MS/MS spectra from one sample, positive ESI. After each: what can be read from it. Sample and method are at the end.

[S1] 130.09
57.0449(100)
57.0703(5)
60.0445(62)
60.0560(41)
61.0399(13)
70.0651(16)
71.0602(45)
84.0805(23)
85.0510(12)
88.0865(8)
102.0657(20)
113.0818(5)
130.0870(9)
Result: Unassigned. It comes off at 10.7 min.

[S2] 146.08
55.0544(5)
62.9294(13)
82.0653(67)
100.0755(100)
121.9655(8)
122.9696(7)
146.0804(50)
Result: Low-mass fragments fit 100.0755 C5H10NO+, 82.0653 C5H8N+. It comes off at 10.7 min.

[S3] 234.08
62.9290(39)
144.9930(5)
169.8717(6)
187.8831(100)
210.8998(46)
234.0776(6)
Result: Likely inorganic or metal-containing ion. Confidence 0.80. It comes off at 10.7 min.

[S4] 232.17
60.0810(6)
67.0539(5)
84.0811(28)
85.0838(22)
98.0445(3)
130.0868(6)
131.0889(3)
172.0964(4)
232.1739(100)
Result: Low-mass fragments fit 84.0811 C5H10N+, 67.0539 C5H7+, 60.0810 C3H10N+. It comes off at 10.7 min.

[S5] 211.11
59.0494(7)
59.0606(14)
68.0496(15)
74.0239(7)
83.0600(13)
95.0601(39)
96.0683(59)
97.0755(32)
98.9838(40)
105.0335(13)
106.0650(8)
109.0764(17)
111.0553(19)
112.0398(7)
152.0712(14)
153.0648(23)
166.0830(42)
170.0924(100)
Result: Low-mass fragments fit 112.0398 C5H6NO2+, 109.0764 C6H9N2+, 59.0606 C2H7N2+, 59.0494 C3H7O+. It comes off at 10.7 min.

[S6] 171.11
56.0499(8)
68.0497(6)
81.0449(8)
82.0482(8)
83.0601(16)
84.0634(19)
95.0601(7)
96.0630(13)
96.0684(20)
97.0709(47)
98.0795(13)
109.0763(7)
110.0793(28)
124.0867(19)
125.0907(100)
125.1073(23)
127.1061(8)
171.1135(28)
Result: Low-mass fragments fit 124.0867 C6H10N3+, 95.0601 C5H7N2+. It comes off at 10.7 min.

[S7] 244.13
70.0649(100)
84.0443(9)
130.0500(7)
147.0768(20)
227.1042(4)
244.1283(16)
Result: Low-mass fragments fit 147.0768 C5H11N2O3+, 130.0500 C5H8NO3+, 84.0443 C4H6NO+, 70.0649 C4H8N+. It comes off at 10.8 min.

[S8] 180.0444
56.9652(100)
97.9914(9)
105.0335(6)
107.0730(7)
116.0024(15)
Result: Probably not a sample metabolite as such: calcium adduct ion, CaC6H10N3O+. Confidence 0.90. It comes off at 10.8 min.

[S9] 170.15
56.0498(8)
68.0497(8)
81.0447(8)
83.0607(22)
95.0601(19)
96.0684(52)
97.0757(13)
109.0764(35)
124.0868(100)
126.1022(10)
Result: Unassigned. It comes off at 10.8 min.

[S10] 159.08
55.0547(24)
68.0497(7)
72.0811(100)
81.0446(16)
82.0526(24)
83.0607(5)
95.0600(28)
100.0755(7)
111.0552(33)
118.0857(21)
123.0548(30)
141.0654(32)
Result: Not annotated. It comes off at 10.8 min.

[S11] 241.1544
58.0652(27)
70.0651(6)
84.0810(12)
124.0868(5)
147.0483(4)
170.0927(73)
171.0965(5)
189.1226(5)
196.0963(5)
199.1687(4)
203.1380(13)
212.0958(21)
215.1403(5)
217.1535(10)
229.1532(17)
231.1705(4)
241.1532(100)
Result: Low-mass fragments fit 170.0927 C7H12N3O2+, 84.0810 C5H10N+, 70.0651 C4H8N+, 58.0652 C3H8N+. It comes off at 10.8 min.

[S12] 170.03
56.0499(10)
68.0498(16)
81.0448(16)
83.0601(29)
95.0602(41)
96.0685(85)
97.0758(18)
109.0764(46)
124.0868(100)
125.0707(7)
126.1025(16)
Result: No confident match or formula. It comes off at 10.8 min.

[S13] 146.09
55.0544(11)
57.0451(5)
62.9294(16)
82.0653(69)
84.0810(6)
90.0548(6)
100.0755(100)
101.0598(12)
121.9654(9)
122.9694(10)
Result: Not annotated. It comes off at 10.8 min.

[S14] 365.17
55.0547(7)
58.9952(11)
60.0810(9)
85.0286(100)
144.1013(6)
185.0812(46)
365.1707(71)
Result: Low-mass fragments fit 85.0286 C4H5O2+, 60.0810 C3H10N+, 55.0547 C4H7+. It comes off at 10.8 min.

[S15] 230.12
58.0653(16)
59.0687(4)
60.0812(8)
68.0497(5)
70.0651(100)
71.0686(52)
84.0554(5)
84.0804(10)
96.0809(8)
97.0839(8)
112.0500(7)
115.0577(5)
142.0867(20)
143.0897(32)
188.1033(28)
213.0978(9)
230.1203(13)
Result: Low-mass fragments fit 96.0809 C6H10N+, 84.0804 C5H10N+, 70.0651 C4H8N+, 60.0812 C3H10N+, 58.0653 C3H8N+. It comes off at 10.8 min.

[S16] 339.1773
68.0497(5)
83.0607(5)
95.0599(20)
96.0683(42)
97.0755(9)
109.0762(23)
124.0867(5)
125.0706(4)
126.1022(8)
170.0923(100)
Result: The ion at 170.0923 would be the monomer if this is a proton-bound dimer. Low-mass fragments fit 170.0923 C7H12N3O2+, 126.1022 C6H12N3+, 109.0762 C6H9N2+, 95.0599 C5H7N2+. It comes off at 10.8 min.

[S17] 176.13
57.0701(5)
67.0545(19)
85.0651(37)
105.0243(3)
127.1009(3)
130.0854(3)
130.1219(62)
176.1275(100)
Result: Low-mass fragments fit 85.0651 C5H9O+, 57.0701 C4H9+. It comes off at 10.8 min.

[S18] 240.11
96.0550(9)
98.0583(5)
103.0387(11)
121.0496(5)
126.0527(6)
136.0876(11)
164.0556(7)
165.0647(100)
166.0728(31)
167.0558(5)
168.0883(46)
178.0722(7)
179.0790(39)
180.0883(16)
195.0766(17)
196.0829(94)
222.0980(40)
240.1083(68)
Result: Low-mass fragments fit 168.0883 C6H10N5O+, 167.0558 C6H7N4O2+, 166.0728 C6H8N5O+, 103.0387 C4H7O3+. It comes off at 10.8 min.

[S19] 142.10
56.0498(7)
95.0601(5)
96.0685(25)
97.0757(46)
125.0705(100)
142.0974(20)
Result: Unassigned. It comes off at 10.8 min.

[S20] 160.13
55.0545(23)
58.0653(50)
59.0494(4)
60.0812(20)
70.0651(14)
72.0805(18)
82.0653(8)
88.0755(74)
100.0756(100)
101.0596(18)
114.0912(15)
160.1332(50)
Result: Low-mass fragments fit 114.0912 C6H12NO+, 100.0756 C5H10NO+, 88.0755 C4H10NO+. It comes off at 10.8 min.

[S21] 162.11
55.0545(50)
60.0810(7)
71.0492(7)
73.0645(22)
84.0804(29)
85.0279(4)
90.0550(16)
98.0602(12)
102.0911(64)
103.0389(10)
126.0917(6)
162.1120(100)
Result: Low-mass fragments fit 90.0550 C3H8NO2+. It comes off at 10.8 min.

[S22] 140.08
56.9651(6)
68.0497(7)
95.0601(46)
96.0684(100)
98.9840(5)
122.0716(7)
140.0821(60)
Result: Low-mass fragments fit 95.0601 C5H7N2+. It comes off at 10.9 min.

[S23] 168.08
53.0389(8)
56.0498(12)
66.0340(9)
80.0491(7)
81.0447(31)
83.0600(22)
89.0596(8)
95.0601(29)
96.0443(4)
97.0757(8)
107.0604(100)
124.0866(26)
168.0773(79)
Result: Low-mass fragments fit 89.0596 C4H9O2+, 80.0491 C5H6N+, 66.0340 C4H4N+, 53.0389 C4H5+. It comes off at 10.9 min.

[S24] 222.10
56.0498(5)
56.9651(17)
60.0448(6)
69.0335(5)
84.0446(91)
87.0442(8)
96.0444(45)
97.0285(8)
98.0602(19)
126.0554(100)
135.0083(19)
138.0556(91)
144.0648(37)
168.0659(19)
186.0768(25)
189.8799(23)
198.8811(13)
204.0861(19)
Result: Low-mass fragments fit 168.0659 C8H10NO3+, 98.0602 C5H8NO+, 87.0442 C4H7O2+, 84.0446 C4H6NO+, 69.0335 C4H5O+, 60.0448 C2H6NO+, 56.0498 C3H6N+. It comes off at 10.9 min.

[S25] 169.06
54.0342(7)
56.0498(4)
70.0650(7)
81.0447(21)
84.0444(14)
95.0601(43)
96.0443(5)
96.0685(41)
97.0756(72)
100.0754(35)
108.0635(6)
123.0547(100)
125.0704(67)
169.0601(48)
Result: Low-mass fragments fit 125.0704 C6H9N2O+, 100.0754 C5H10NO+, 97.0756 C5H9N2+, 95.0601 C5H7N2+, 84.0444 C4H6NO+, 81.0447 C4H5N2+, 70.0650 C4H8N+, 54.0342 C3H4N+. It comes off at 10.9 min.

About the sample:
Source: Homo sapiens
Instrument: Q Exactive
Method: pHILIC, Q Exactive, positive mode MS/MS
Material: urine
Extract: chloroform/methanol/water (1:3:1)
Clinical group: resistant hypertension patients
Smoking: NonSmoker
Dataset: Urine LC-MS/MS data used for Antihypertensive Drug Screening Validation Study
